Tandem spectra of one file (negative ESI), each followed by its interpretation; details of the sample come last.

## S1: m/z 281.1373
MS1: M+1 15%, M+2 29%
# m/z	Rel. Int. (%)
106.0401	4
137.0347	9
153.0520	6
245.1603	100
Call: Losses from the precursor: HCl to 245.1603. RT 9.4 min.

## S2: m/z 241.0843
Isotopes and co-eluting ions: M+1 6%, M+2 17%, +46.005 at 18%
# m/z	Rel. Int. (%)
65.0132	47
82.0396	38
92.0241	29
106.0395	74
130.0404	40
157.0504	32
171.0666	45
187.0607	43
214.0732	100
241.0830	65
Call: Ion formula probably C11H9N6O-. This scan alone may not settle the call. RT 9.4 min.

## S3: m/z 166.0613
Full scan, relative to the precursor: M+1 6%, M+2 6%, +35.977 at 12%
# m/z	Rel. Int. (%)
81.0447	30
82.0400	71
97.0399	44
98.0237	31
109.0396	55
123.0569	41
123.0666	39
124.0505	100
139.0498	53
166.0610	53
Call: Losses from the precursor: HCN to 139.0498, C2H2O to 124.0505. Fragments with one fitting formula: 97.0399 C4H5N2O-. RT 9.4 min.

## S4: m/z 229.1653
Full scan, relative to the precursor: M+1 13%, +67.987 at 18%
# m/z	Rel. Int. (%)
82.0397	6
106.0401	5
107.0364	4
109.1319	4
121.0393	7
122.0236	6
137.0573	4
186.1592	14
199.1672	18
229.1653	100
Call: Losses from the precursor: HNCO to 186.1592. RT 9.4 min.

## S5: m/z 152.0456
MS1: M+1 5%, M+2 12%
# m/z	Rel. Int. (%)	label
67.0288	81
68.0130	50	C3H2NO-
81.0446	74	C4H5N2-
82.0399	48	C3H4N3-
109.0397	100	C5H5N2O-
110.0238	43	C5H4NO2-
110.0351	57	C4H4N3O-
111.0191	46	C4H3N2O2-
125.0349	92	C5H5N2O2-
152.0454	89	C6H6N3O2- (precursor)
Call: Ion formula probably C6H6N3O2-. RT 9.4 min.

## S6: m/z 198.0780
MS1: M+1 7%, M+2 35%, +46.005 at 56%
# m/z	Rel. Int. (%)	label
65.0133	32	C3HN2-
91.0290	11	C5H3N2-
106.0399	21	C5H4N3-
129.0449	16	C8H5N2-
130.0399	15	C7H4N3-
144.0554	35	C8H6N3-
156.0552	38	C9H6N3-
157.0508	34	C8H5N4-
171.0669	100	C9H7N4-
198.0791	42	C10H8N5- (precursor)
Call: Ion formula probably C10H8N5-. RT 9.5 min.

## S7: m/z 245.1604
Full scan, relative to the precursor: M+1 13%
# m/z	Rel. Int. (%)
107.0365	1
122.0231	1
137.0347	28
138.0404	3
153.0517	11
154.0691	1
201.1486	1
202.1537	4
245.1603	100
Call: Losses from the precursor: HNCO to 202.1537. RT 9.5 min.

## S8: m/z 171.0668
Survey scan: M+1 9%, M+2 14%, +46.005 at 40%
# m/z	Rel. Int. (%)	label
65.0133	34	C3HN2-
89.0134	14
105.0446	20	C6H5N2-
106.0399	7	C5H4N3-
117.0450	8	C7H5N2-
129.0446	21	C8H5N2-
130.0398	17	C7H4N3-
144.0192	6
144.0556	67	C8H6N3-
171.0668	100	C9H7N4- (precursor)
Call: Ion formula probably C9H7N4-. This ion alone may not settle the call. RT 9.5 min.

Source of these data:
Organism: Homo sapiens
Mass spectrometer: Thermo Q Exactive HF hybrid Orbitrap
Clinical group: no peanut allergy
Material: stool
Time: mid-childhood
Method: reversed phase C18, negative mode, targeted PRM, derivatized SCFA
Run details: chromatography: Reversed phase; Acquity BEH C18 (150 x 2mm, 1.7um); treatment: control_mid-childhood
Title: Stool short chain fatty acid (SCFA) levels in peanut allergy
